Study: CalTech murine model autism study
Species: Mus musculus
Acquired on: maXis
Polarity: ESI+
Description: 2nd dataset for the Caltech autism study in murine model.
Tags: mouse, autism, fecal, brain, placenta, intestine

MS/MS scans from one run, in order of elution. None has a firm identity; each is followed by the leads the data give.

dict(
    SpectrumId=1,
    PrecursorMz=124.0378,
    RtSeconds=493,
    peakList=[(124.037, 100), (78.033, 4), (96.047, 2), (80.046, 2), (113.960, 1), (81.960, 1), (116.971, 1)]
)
Best ion formula, uncertain: C6H6NO2+. This scan alone may not settle the call.

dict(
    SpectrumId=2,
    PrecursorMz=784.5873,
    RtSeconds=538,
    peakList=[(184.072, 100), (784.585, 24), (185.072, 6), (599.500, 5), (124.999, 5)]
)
Ion C44H83NO8P+, likely [M+H]+ of C44H82NO8P; structure open.
Fragment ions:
  124.999 = C2H6O4P+
  184.072 = C5H15NO4P+
  599.500 = C39H67O4+ loss of C5H16NO4P
  784.585 = C44H83NO8P+ (precursor)

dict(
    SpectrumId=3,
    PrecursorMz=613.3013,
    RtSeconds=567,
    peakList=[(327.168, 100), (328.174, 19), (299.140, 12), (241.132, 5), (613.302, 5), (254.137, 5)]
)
Best ion formula, uncertain: C35H41N4O6+.
Fragment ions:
  241.132 = C15H17N2O+
  254.137 = C13H20NO4+
  299.140 = C22H19O+
  327.168 = C19H23N2O3+
  613.302 = C35H41N4O6+ (precursor)

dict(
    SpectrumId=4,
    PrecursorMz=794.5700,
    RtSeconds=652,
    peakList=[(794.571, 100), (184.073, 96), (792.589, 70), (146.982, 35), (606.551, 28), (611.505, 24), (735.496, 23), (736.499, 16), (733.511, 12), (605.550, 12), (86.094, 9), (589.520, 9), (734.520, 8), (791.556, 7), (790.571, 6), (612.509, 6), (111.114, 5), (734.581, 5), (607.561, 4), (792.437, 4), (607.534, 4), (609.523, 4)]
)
Neutral losses: C3H9N to 735.496. No confident formula. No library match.

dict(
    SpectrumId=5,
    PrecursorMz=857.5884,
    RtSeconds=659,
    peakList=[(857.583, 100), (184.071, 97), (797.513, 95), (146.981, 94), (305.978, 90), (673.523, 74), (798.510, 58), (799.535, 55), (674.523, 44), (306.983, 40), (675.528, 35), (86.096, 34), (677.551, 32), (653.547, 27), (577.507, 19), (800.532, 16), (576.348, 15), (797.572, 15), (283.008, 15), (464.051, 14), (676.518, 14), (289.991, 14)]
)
Best ion formula, uncertain: C48H84NNaO8P+. What was isolated is the M+1 isotope of that ion.

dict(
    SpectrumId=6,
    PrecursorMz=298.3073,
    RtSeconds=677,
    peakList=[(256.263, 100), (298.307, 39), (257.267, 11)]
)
Ion C19H40NO+, likely [M+H]+ of C19H39NO; structure open.
Fragment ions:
  256.263 = C16H34NO+ loss of C3H6
  298.307 = C19H40NO+ (precursor)

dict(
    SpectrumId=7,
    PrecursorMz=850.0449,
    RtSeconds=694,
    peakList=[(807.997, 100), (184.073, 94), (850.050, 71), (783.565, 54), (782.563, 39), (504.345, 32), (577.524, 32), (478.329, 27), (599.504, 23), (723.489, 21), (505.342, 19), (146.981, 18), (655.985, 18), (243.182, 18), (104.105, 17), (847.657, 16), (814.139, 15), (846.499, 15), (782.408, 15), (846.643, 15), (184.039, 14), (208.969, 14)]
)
Neutral losses: C3H6 to 807.997. No confident formula. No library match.

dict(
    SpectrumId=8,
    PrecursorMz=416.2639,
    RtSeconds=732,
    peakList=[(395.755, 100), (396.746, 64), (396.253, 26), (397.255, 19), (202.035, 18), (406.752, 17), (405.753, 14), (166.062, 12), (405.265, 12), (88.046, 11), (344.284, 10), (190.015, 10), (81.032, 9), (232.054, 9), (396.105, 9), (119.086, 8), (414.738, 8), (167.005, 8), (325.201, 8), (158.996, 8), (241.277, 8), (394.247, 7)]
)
Neutral losses: HF to 396.253. No confident formula. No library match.

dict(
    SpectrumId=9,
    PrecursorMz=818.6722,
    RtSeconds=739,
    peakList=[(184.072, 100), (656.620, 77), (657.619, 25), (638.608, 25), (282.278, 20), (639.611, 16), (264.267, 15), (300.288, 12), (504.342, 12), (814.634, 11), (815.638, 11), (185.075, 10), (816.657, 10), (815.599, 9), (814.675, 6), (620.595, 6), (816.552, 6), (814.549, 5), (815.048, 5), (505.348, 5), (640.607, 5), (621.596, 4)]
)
Neutral losses: C6H10O5 to 656.620, C6H12O6 to 638.608. No confident formula. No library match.

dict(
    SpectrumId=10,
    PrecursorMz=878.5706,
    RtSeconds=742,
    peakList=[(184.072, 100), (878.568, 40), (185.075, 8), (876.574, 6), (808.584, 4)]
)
Best ion formula, uncertain: C52H81NO8P+.
Fragment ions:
  184.072 = C5H15NO4P+
  878.568 = C52H81NO8P+ (precursor)

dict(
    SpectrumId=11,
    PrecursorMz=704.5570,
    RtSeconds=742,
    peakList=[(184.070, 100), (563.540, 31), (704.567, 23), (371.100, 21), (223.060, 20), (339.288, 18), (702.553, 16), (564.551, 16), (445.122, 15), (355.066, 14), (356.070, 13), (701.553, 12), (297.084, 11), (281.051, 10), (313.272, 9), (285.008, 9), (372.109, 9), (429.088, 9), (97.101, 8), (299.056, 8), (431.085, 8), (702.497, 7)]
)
Best ion formula, uncertain: C39H79NO7P+.

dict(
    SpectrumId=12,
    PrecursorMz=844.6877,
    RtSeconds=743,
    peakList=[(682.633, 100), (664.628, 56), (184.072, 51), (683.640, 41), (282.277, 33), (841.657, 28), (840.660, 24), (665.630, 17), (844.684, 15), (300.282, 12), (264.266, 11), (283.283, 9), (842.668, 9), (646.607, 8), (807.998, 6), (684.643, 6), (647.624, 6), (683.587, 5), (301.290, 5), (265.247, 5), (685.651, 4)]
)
Neutral losses: C6H10O5 to 682.633. No confident formula. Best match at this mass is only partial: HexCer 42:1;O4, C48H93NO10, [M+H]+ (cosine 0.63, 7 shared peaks).

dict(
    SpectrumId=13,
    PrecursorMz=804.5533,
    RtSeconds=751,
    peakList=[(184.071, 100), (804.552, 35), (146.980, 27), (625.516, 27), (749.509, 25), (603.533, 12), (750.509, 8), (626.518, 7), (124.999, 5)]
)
Ion C46H79NO8P+, likely [M+H]+ of C46H78NO8P; structure open. Likely class: Glycerophospholipids. This scan alone may not settle the call.
Fragment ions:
  124.999 = C2H6O4P+
  184.071 = C5H15NO4P+
  749.509 = C43H74O8P+ loss of C3H5N
  804.552 = C46H79NO8P+ (precursor)

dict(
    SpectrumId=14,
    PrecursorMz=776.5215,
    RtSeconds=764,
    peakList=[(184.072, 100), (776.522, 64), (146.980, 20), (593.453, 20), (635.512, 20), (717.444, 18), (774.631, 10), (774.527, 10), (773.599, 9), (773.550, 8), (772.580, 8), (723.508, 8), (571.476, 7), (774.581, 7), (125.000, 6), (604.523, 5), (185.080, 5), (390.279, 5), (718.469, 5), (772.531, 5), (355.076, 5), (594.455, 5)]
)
Probably PC 36:7, C44H74NO8P, as [M+H]+.
Fragment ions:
  125.000 = C2H6O4P+
  184.072 = C5H15NO4P+
  185.080 = C9H13O4+
  604.523 = C38H70NO4+ loss of C6H5O4P
  635.512 = C39H72O4P+ loss of C5H3NO4
  717.444 = C41H66O8P+ loss of C3H9N
  718.469 = C41H69NO7P+ loss of C3H6O
  776.522 = C44H75NO8P+ (precursor)

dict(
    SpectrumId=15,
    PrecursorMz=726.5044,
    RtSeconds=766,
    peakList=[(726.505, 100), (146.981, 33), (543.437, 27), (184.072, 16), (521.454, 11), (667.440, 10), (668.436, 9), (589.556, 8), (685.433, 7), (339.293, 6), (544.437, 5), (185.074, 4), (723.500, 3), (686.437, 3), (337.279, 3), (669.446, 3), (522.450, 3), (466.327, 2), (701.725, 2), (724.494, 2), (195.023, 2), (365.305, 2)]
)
Ion C38H74NNaO8P+, likely [M+Na]+ of C38H74NO8P; structure open.
Fragment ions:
  146.981 = C2H5NaO4P+
  466.327 = C23H49NO6P+
  522.450 = C32H60NO4+
  726.505 = C38H74NNaO8P+ (precursor)
